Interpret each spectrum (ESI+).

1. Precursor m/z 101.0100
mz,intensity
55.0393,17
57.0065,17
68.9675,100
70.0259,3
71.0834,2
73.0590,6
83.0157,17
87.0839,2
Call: Likely inorganic or metal-containing ion. This scan alone may not settle the call. (p = 0.78). Retention time: 92 s.

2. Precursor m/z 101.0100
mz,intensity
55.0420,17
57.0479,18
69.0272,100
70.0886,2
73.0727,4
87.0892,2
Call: Likely inorganic or metal-containing ion. This scan alone may not settle the call. (p = 0.73). Retention time: 93 s.

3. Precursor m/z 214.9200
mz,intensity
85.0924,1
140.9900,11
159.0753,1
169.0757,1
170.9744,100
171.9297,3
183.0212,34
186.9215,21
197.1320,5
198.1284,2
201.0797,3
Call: Likely inorganic or metal-containing ion. This scan alone may not settle the call. (p = 0.78). Retention time: 95 s.

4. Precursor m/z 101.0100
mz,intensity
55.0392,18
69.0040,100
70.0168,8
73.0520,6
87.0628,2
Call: Likely inorganic or metal-containing ion. This scan alone may not settle the call. (p = 0.78). Retention time: 96 s.

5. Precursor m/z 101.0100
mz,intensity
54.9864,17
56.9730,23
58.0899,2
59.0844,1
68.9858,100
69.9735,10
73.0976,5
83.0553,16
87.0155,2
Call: Likely inorganic or metal-containing ion. (p = 0.65). Retention time: 97 s.

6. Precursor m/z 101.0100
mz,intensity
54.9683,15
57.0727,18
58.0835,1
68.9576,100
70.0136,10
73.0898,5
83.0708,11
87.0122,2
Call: Likely inorganic or metal-containing ion. (p = 0.80). Retention time: 98 s.

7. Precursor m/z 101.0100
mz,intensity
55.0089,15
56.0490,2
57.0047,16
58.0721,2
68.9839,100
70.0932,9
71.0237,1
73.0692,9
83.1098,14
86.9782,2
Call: Likely inorganic or metal-containing ion. This scan alone may not settle the call. (p = 0.78). Retention time: 99 s.

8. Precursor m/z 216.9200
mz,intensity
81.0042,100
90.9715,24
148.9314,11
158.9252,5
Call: Likely inorganic or metal-containing ion. This scan alone may not settle the call. (p = 0.78). Retention time: 104 s.

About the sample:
Organism: Homo sapiens
Acquired on: LTQ Orbitrap Velos (Thermo Scientific)
Preparation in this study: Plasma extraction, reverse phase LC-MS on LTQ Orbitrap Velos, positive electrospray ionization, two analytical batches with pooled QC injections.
Material: maternal plasma
Study: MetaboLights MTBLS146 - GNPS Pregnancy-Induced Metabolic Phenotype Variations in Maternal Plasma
